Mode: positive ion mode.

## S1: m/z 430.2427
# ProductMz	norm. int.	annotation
216.123	1.000	C10H18NO4+
217.124	0.121
242.132	0.112
238.146	0.080
384.134	0.078
215.058	0.071
263.141	0.069
275.157	0.067
398.145	0.066
263.168	0.065
223.102	0.065
292.976	0.064
375.089	0.063
380.066	0.059
Call: Best ion formula, uncertain: C21H36NO8+. tR 3.4 min.

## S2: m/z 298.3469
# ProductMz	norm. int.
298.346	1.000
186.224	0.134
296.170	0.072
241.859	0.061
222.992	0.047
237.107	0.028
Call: Best ion formula, uncertain: C20H44N+. tR 6.9 min.

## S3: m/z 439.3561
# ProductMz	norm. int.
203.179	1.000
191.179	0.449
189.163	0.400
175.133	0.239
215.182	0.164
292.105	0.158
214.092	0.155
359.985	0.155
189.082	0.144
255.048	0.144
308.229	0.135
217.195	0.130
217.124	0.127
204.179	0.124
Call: The ion is C30H47O2+. tR 6.3 min.

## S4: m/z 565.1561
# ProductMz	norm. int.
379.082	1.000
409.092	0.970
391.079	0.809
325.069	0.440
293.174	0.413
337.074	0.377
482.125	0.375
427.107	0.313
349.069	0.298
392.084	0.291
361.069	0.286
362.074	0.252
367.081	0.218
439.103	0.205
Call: The ion is C26H29O14+. Some main peaks are unassigned, so the spectrum may be mixed. tR 2.9 min.

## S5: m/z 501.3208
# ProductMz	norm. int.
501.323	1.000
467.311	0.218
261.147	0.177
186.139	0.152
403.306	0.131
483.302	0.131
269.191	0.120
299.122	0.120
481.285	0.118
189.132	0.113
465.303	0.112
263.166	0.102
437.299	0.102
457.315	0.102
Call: The ion is C30H45O6+. This scan alone may not settle the call. tR 4.8 min.

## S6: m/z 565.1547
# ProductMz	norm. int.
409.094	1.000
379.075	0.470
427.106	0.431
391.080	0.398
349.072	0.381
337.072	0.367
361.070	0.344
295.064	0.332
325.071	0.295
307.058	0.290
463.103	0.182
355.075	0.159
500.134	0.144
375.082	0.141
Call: The ion is C26H29O14+. tR 2.9 min.

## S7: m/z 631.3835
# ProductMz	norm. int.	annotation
469.330	1.000	C30H45O4+ (loss of C6H10O5)
470.332	0.260
423.323	0.188	C29H43O2+
235.170	0.118
471.338	0.107
406.323	0.106	C29H42O+•
233.158	0.099
189.163	0.094	C14H21+
452.328	0.078
451.311	0.064
213.163	0.053	C16H21+
474.241	0.053
194.008	0.052
231.136	0.049
Call: Best ion formula, uncertain: C36H55O9+. tR 5.7 min.

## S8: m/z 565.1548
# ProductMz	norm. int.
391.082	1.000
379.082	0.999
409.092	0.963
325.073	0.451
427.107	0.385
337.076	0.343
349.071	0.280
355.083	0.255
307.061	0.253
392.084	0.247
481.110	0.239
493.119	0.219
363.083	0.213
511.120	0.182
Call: The ion is C26H29O14+. This scan alone may not settle the call. Some main peaks are unassigned, so the spectrum may be mixed. tR 2.9 min.

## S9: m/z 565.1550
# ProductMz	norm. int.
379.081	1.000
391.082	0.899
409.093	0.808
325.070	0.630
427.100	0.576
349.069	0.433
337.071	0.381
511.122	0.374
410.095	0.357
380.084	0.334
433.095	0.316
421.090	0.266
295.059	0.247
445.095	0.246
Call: The ion is C26H29O14+. tR 3.0 min.

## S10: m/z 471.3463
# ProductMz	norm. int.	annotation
471.346	1.000	C30H47O4+ precursor
425.340	0.261	C29H45O2+ (loss of CH2O2)
189.163	0.138	C14H21+
235.167	0.134
217.159	0.100	C15H21O+
426.339	0.046
271.202	0.046
201.164	0.044	C15H21+
190.165	0.036
199.144	0.035
317.212	0.031	C20H29O3+ (loss of C10H18O)
327.236	0.028
227.182	0.026
231.171	0.026
Call: The ion is C30H47O4+. This scan alone may not settle the call. tR 6.7 min.
Chance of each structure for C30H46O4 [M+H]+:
  enoxolone, CC1(C(=O)O)CCC2(C)CCC3(C)C(=CC(=O)C4C5(C)CCC(O)C(C)(C)C5CCC43C)C2C1: 21%
  Obtusilin, CC1CCC2(C(=O)O)CCC3(C)C(=CC(=O)C4C5(C)CCC(O)C(C)(C)C5CCC43C)C2C1C: 7%
  CC1(OC=O)CCC2(C)CCC3(C)C(=CC(=O)C4C5(C)CCC(O)C(C)(C)C5CCC43C)C2C1: 5%
  none of these: 67%

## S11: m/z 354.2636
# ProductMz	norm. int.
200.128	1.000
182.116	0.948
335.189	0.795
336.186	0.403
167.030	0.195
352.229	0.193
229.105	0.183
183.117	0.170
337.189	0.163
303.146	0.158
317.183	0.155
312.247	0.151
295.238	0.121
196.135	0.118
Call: The ion is C20H36NO4+. Some main peaks are unassigned, so the spectrum may be mixed. tR 6.6 min.

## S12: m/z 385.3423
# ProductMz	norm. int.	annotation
268.300	1.000	C18H38N+ (loss of C4H7NO3)
292.300	0.406	C20H38N+ (loss of C2H7NO3)
282.316	0.188	C19H40N+ (loss of C3H5NO3)
310.308	0.100
320.206	0.077
331.169	0.075
205.205	0.074
211.102	0.074
270.310	0.069
269.303	0.068
258.061	0.067
198.231	0.066
259.195	0.066
229.101	0.059
Call: Best ion formula, uncertain: C22H45N2O3+. This scan alone may not settle the call. tR 7.2 min.

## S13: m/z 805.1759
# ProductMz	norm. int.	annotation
519.128	1.000	C28H23O10+
313.062	0.213
520.121	0.207
373.092	0.168	C19H17O8+
454.106	0.099
703.095	0.098
771.266	0.098
361.008	0.093
689.721	0.092
637.579	0.091
280.024	0.089
266.176	0.086
597.666	0.086
459.096	0.083
Call: Best ion formula, uncertain: C41H34NaO16+. This scan alone may not settle the call. tR 5.2 min.

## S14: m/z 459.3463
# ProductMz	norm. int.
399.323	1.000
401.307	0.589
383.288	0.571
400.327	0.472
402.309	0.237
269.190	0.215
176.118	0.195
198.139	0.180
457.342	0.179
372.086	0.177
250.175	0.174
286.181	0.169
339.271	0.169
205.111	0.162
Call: Best ion formula, uncertain: C29H47O4+. Some main peaks are unassigned, so the spectrum may be mixed. tR 6.0 min.

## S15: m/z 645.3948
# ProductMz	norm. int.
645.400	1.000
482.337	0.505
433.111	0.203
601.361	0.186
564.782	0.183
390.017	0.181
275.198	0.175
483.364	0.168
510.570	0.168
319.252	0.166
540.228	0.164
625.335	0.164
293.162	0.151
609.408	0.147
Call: Best ion formula, uncertain: C35H58NaO9+. This scan alone may not settle the call. Some main peaks are unassigned, so the spectrum may be mixed. tR 7.4 min.

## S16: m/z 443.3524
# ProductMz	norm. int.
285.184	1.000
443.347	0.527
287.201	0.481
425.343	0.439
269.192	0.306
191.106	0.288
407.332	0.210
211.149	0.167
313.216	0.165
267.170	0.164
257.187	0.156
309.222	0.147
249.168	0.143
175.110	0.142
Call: Precursor loses H2O to 425.343, 2 H2O to 407.332. Ranked ion formulas (unconfirmed): C29H47O3+, score 0.93. Assuming C29H47O3+: fragments: 425.343 C29H45O2+, 407.332 C29H43O+, 313.216 C21H29O2+, 287.201 C19H27O2+, 285.184 C19H25O2+, 211.149 C16H19+, 191.106 C12H15O2+. tR 6.1 min.

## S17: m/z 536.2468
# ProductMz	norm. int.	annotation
476.225	1.000	C23H35NNaO8+ (loss of C2H4O2)
536.247	0.785	C25H39NNaO10+ precursor
214.156	0.689	C13H21NNa+
416.204	0.653	C21H31NNaO6+ (loss of C4H8O4)
477.223	0.503
296.162	0.199	C17H23NNaO2+
417.207	0.198
356.187	0.187
215.167	0.172	C15H21N+•
204.079	0.148
236.154	0.130
490.263	0.126
328.999	0.125
184.067	0.123
Call: Best ion formula, uncertain: C25H39NNaO10+. This scan alone may not settle the call. tR 5.7 min.

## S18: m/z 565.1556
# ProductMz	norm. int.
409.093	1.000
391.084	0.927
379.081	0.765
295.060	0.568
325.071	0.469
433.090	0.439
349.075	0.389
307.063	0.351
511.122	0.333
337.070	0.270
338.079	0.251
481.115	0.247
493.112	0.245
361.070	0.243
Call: The ion is C26H29O14+. tR 2.9 min.

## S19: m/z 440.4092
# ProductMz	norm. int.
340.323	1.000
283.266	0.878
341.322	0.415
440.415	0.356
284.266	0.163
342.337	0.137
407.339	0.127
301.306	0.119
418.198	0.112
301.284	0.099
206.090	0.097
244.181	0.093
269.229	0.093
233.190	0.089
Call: Best ion formula, uncertain: C27H54NO3+. tR 7.4 min.

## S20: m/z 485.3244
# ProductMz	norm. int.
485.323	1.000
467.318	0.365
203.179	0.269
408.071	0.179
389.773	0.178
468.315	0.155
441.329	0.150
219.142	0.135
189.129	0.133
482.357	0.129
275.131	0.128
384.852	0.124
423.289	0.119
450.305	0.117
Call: The ion is C30H45O5+. This scan alone may not settle the call. tR 6.0 min.

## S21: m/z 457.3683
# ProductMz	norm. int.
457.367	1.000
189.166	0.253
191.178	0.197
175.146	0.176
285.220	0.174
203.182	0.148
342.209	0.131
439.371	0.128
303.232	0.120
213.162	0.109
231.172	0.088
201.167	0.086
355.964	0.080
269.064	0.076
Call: Best ion formula, uncertain: C30H49O3+. tR 7.1 min.

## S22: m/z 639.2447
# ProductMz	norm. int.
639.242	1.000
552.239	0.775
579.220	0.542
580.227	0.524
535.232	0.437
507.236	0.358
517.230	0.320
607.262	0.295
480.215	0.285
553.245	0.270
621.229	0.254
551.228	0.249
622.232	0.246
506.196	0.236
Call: Likely formula C35H34N4O8 ([M+H]+, ion C35H35N4O8+). tR 7.4 min.

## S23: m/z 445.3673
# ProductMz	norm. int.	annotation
287.200	1.000	C19H27O2+ (loss of C10H22O)
427.355	0.717	C29H47O2+ (loss of H2O)
191.108	0.441
409.348	0.359	C29H45O+ (loss of 2 H2O)
251.176	0.305
269.190	0.301
175.114	0.267
343.264	0.243	C23H35O2+ (loss of C6H14O)
201.163	0.186	C15H21+
273.182	0.178
209.134	0.174
410.349	0.160
223.149	0.158
241.195	0.151	C18H25+
Call: The ion is C29H49O3+. This scan alone may not settle the call. tR 7.2 min.
Chance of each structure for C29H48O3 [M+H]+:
  23-methylergosta-7, 22-diene-3beta, 5alpha, 6beta-triol, CC(=CC(C)C1CCC2C3=CC(O)C4(O)CC(O)CCC4(C)C3CCC21C)C(C)C(C)C: 4%
  Schleicherastatin 5, CCC(CC(O)C(C)C1CCC2C3C(=O)C=C4CC(O)CCC4(C)C3CCC12C)C(C)C: 4%
  globosterol, CC(C)C(C)CC=CC(C)C1CCC2C3=CC(O)C4(O)CC(O)CCC4(C)C3CCC21C: 3%
  24-ethylcholesta-7,22E-diene-3beta,5alpha,6beta-triol, CCC(C=CC(C)C1CCC2C3=CC(O)C4(O)CC(O)CCC4(C)C3CCC21C)C(C)C: 3%
  none of these: 86%

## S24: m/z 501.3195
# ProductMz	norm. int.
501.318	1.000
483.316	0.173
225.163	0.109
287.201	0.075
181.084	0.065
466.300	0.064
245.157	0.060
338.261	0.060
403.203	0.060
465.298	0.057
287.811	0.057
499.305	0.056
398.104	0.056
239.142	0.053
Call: Best ion formula, uncertain: C30H45O6+. This scan alone may not settle the call. tR 4.5 min.

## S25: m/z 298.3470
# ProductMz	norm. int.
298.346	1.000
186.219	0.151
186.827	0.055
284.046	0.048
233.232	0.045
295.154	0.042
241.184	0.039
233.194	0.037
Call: Best ion formula, uncertain: C20H44N+. This scan alone may not settle the call. tR 6.9 min.

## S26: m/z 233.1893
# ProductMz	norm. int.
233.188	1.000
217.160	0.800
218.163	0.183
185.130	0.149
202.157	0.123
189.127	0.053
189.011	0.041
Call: Best ion formula, uncertain: C16H25O+. tR 7.2 min.

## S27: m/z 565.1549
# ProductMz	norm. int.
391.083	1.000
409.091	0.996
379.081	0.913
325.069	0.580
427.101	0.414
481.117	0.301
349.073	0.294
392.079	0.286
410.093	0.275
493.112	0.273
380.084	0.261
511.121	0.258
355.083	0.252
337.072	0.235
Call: The ion is C26H29O14+. This scan alone may not settle the call. tR 2.9 min.

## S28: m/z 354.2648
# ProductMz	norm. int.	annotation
200.128	1.000	C10H18NO3+ (loss of C10H18O)
182.119	0.767
294.242	0.288	C18H32NO2+ (loss of C2H4O2)
312.254	0.241	C18H34NO3+ (loss of C2H2O)
224.126	0.153
313.263	0.091
317.184	0.077
197.141	0.075
335.187	0.073
242.125	0.071
295.253	0.068
320.232	0.068
202.133	0.066
226.870	0.065
Call: Best ion formula, uncertain: C20H36NO4+. This scan alone may not settle the call. tR 6.6 min.

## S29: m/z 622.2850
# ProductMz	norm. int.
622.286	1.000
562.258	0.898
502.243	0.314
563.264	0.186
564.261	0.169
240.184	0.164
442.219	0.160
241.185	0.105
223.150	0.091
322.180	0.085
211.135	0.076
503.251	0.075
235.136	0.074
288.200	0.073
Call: Best ion formula, uncertain: C29H45NNaO12+. This scan alone may not settle the call. tR 5.9 min.

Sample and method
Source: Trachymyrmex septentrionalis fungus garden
MS platform: maXis
Sample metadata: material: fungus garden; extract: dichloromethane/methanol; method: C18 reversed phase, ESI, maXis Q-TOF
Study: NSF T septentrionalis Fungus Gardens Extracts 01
